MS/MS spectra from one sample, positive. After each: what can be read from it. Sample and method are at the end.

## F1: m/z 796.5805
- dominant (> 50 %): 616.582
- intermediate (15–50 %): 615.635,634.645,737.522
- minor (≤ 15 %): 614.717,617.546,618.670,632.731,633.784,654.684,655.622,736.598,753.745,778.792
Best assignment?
Ion formula probably C45H83NO8P+. tR 3527 s.

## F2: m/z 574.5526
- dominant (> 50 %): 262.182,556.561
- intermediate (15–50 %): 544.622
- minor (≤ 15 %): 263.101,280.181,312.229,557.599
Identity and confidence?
Ion formula probably C38H72NO2+. This scan alone may not settle the call. Some main peaks are unassigned, so the spectrum may be mixed. tR 3539 s.

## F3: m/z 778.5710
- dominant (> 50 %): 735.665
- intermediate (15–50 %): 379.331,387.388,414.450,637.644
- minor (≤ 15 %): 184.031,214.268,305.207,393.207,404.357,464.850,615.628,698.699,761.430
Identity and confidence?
Ion formula probably C45H81NO7P+. tR 3540 s.

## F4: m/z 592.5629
- dominant (> 50 %): 262.252 [C18H32N+]
- intermediate (15–50 %): 280.262 [C18H34NO+]
- minor (≤ 15 %): 95.085 [C7H11+],97.101 [C7H13+],154.050,196.925,312.320,330.935,434.508
What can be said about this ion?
Tentatively the lipid Cer 38:2;O2 (C38H73NO3, [M+H]+). (p = 0.68). tR 3542 s.

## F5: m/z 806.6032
- dominant (> 50 %): 184.073 [C5H15NO4P+]
- intermediate (15–50 %): 417.335 [C27H45O3+],418.339,497.307,551.354
- minor (≤ 15 %): 93.070 [C7H9+],95.085 [C7H11+],121.101 [C9H13+],135.117,185.077,292.299 [C20H38N+],293.302,390.276 [C20H41NO4P+],391.279
Which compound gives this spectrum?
Ion formula probably C47H85NO7P+. This scan alone may not settle the call. (p = 0.89). tR 3543 s.

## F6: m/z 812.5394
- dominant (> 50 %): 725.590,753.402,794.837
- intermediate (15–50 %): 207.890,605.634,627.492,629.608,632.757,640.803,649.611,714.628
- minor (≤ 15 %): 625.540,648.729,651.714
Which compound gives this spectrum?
Ion formula probably C44H79NO10P+. tR 3544 s.

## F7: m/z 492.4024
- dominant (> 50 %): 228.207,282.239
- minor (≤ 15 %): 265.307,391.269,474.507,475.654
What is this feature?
Ion formula probably C30H54NO4+. This scan alone may not settle the call. Some main peaks are unassigned, so the spectrum may be mixed. tR 3548 s.

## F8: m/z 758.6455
- dominant (> 50 %): 661.595 [C39H81O7+ (loss of C5H7NO)]
- intermediate (15–50 %): 662.225,714.833,741.421
- minor (≤ 15 %): 184.121,189.152 [C13H19N+•],476.748,603.835,639.766,643.707,657.274,688.767,702.449,724.256
Identity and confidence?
Ion C44H88NO8+, likely [M+H]+ of C44H87NO8; structure open. This scan alone may not settle the call. (p = 0.92). tR 3552 s.

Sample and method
Organism: Mus musculus
Instrument: LTQ Orbitrap Velos
Preparation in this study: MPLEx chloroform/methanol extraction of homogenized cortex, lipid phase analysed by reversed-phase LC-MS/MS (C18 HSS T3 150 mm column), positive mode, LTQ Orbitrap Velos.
Treatment: mock (PBS)
Material: brain cortex
Method: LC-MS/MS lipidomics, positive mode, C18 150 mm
Time: 6 days
Strain: C57BL/6J
Extract: MPLEx chloroform/methanol, lipid phase
Study: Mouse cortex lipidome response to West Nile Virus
